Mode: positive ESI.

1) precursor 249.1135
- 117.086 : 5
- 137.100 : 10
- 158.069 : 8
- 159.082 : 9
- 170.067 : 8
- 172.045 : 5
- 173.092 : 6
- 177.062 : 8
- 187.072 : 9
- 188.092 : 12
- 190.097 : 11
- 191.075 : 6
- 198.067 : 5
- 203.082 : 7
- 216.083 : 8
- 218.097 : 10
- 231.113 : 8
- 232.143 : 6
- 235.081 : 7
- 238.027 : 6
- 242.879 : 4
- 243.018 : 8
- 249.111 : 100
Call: Best ion formula, uncertain: C14H17O4+. This scan alone may not settle the call. tR 173 s.

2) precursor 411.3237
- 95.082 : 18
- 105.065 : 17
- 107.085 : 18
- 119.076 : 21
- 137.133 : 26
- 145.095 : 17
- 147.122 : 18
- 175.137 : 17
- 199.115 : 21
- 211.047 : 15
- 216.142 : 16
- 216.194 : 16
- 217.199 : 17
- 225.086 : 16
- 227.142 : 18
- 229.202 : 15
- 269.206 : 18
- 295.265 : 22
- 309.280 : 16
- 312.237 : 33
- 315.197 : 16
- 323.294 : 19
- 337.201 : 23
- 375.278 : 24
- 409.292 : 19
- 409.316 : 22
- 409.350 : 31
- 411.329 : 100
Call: Best ion formula, uncertain: C28H43O2+. This scan alone may not settle the call. Some main peaks are unassigned, so the spectrum may be mixed. tR 458 s.

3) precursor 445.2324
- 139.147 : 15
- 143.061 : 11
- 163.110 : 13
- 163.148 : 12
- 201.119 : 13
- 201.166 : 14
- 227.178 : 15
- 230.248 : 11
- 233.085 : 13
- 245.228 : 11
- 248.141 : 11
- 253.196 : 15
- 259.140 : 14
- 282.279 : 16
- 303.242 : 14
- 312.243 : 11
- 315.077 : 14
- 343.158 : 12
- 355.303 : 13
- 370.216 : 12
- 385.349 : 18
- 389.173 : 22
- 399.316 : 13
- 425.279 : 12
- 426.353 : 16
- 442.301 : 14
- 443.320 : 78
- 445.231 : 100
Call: Losses from the precursor: C4H8 to 389.173. Low-mass fragments fit 139.147 C10H19+. Formula: undetermined. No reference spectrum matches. tR 445 s.

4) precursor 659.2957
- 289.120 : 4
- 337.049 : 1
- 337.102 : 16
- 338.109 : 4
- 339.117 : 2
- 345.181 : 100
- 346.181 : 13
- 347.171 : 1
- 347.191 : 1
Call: Ranked ion formulas (unconfirmed): C35H48O10P+, score 0.13. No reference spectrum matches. tR 350 s.

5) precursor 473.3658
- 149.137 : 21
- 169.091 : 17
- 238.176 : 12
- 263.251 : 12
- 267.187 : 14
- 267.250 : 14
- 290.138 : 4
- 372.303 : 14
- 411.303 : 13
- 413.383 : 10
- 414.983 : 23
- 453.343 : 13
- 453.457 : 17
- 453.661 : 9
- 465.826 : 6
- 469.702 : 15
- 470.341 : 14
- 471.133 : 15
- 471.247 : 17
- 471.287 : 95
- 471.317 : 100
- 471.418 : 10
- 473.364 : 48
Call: Best ion formula, uncertain: C30H49O4+. This scan alone may not settle the call. Some main peaks are unassigned, so the spectrum may be mixed. tR 521 s.

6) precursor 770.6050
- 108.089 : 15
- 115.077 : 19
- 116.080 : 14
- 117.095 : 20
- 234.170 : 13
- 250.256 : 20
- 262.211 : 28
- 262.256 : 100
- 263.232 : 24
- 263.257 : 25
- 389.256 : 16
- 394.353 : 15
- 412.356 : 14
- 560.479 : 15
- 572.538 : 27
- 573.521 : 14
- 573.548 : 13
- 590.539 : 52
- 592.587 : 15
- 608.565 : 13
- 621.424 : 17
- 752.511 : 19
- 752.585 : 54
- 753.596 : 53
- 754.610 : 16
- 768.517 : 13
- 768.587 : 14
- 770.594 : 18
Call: Ion C44H84NO9+, likely [M+H]+ of C44H83NO9; structure open. This scan alone may not settle the call. Confidence 0.77. tR 573 s.
Peaks: 753.596 C44H81O9+ (loss of NH3) | 608.565 C38H74NO4+ (loss of C6H10O5) | 592.587 C42H74N+ (loss of C2H10O9) | 590.539 C34H72NO6+ (loss of C10H12O3) | 573.548 C35H73O5+ (loss of C9H11NO4) | 573.521 C38H69O3+ (loss of C6H15NO6) | 572.538 C38H70NO2+ (loss of C6H14O7) | 412.356 C28H46NO+ | 262.256 C18H32N+ | 234.170 C11H24NO4+ | 115.077 C6H11O2+

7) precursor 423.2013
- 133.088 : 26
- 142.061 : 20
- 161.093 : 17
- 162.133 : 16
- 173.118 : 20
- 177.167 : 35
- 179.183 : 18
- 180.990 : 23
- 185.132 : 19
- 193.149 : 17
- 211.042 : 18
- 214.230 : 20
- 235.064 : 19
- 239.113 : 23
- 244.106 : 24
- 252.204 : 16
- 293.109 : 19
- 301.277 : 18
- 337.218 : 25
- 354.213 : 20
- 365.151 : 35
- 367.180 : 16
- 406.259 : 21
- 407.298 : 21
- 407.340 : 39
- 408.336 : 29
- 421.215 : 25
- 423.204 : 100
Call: Best ion formula, uncertain: C20H32NaO8+. Another ion of the same compound would help confirm this. Some main peaks are unassigned, so the spectrum may be mixed. tR 380 s.

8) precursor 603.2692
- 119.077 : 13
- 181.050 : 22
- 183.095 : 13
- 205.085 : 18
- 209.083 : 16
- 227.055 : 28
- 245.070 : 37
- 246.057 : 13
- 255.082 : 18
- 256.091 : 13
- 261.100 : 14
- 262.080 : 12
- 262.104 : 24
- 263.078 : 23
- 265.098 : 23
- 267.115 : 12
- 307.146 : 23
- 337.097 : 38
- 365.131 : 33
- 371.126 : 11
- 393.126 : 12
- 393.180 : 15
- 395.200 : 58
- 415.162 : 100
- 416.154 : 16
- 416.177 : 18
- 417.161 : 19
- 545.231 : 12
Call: Formula: undetermined. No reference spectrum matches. tR 187 s.

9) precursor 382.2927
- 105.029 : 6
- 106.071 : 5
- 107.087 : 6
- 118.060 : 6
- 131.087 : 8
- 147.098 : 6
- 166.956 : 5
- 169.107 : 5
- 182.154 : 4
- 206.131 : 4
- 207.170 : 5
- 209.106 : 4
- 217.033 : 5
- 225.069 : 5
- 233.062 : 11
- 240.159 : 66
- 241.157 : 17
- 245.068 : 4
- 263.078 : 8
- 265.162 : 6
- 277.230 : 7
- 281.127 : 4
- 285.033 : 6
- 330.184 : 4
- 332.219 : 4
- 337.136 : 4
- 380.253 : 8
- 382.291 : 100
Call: Best ion formula, uncertain: C22H40NO4+. This scan alone may not settle the call. Confidence 0.75. tR 270 s.
Peaks: 240.159 C13H22NO3+ (loss of C9H18O) | 182.154 C11H20NO+ | 131.087 C10H11+ | 107.087 C8H11+

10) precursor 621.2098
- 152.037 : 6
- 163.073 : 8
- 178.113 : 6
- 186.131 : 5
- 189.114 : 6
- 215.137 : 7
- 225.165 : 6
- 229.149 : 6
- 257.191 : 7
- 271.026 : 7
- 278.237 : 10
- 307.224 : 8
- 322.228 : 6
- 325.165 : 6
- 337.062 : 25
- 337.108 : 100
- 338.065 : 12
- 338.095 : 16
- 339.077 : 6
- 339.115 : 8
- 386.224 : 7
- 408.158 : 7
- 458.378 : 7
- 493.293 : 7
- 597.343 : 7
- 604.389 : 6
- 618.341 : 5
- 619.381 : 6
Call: Ranked ion formulas (unconfirmed): C25H37N2O16+, score 0.10. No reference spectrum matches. tR 352 s.

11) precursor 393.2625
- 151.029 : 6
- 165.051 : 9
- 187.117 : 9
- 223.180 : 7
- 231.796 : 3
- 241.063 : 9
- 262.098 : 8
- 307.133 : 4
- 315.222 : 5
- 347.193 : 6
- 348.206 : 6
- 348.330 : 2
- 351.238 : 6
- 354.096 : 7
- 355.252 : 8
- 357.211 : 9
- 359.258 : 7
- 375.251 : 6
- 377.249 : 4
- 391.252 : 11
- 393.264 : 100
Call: Losses from the precursor: H2O to 375.251, C2H7N to 348.206. Formula: undetermined. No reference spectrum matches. tR 334 s.

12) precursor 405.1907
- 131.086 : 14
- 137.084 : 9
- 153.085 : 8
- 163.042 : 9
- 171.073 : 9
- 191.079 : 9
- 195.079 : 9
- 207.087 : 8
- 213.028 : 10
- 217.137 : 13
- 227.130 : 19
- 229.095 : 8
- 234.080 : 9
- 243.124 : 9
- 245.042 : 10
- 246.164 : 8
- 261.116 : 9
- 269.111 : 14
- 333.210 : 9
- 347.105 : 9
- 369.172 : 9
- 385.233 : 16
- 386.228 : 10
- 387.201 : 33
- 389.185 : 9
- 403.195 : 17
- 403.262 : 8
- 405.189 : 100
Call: Losses from the precursor: 2 H2O to 369.172. Formula: undetermined. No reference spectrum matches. tR 235 s.

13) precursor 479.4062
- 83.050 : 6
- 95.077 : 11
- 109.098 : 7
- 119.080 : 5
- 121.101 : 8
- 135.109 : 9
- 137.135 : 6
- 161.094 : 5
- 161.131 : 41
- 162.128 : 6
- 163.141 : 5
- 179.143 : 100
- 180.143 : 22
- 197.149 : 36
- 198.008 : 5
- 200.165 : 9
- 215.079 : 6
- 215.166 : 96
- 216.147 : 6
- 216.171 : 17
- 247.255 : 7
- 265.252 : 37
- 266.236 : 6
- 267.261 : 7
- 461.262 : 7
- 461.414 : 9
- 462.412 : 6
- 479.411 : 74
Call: Ion C30H55O4+, likely [M+H]+ of C30H54O4; structure open. Confidence 0.79. tR 543 s.
Peaks: 479.411 precursor | 265.252 C18H33O+ | 215.166 C12H23O3+ | 179.143 C12H19O+ | 161.131 C12H17+ | 121.101 C9H13+ | 83.050 C5H7O+
Chance of each structure for C30H54O4 [M+H]+: CCCCCCCCC=CCCCCCCCC(=O)OCCCCCCCCC1CCC(=O)O1 (in silico) (0.06) | CCCCCCCCC=CCCCCCCCC(=O)OC(CCCCCC)CC1CCC(=O)O1 (in silico) (0.04) | CCCCCCCCC=CCCCCCCCC(=O)OC1CC(=O)OC(CCCCCCC)C1 (in silico) (0.03) | none of these (0.87)

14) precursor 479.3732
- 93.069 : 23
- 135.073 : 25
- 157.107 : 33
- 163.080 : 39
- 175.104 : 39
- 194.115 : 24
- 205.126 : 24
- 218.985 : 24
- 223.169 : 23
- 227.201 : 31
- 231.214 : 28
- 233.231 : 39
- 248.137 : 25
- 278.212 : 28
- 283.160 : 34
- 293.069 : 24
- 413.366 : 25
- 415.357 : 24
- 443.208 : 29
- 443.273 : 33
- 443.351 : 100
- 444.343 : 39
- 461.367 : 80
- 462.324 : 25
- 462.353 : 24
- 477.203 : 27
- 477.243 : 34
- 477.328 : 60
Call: Best ion formula, uncertain: C29H51O5+. Some main peaks are unassigned, so the spectrum may be mixed. tR 441 s.

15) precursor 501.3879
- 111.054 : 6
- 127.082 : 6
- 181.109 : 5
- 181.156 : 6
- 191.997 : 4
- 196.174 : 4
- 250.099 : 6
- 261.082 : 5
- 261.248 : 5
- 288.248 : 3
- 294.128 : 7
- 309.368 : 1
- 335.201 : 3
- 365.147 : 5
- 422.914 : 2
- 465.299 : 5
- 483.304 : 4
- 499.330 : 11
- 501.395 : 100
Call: Best ion formula, uncertain: C30H54NaO4+. Another ion of the same compound would help confirm this. tR 545 s.

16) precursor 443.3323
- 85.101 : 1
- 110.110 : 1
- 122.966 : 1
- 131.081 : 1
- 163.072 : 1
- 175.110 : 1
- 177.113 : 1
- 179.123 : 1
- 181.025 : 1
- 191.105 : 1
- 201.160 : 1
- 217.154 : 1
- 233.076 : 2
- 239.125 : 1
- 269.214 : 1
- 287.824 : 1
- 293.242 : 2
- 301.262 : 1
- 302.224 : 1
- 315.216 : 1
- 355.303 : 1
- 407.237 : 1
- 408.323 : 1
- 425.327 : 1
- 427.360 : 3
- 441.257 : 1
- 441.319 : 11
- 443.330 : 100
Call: Composition C23H48NaO6+; not identified further. Another ion of the same compound would help confirm this. tR 392 s.

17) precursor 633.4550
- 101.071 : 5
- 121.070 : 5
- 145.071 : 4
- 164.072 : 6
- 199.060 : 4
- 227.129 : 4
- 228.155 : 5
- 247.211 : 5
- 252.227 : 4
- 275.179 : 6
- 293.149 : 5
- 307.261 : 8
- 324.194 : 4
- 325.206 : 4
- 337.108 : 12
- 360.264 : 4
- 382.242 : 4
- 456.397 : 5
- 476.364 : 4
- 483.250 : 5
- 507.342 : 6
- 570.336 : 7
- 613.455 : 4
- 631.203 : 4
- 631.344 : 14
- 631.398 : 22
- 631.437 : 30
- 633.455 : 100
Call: Losses from the precursor: HF to 613.455. Low-mass fragments fit 101.071 C4H9N2O+. Formula: undetermined. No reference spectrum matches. tR 436 s.

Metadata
Species: Homo sapiens
Acquired on: maXis
Run details: clinical group: deceased; material: skin swab; method: reverse phase C18, positive ESI, maXis II; extract: 80% methanol; treatment: decomposition of donor body outdoors
Project: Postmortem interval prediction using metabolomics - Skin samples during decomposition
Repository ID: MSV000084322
